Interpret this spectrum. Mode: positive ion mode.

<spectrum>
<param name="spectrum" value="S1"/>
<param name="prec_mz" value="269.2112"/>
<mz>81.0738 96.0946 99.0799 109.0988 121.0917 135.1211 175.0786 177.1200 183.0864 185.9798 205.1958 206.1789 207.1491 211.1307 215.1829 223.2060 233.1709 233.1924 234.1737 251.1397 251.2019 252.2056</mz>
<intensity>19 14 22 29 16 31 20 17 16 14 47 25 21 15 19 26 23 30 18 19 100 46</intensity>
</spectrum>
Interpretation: Best ion formula, uncertain: C16H29O3+. Some main peaks are unassigned, so the spectrum may be mixed. Observed at 257 s.

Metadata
Source given for the study: environmental samples
MS platform: maXis
Setting: semi-arid steppe facility
Method: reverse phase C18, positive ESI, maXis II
Treatment: cadaver decomposition
Material: soil swab near human cadaver
Study: Postmortem interval prediction using metabolomics - Soil samples during body decomposition
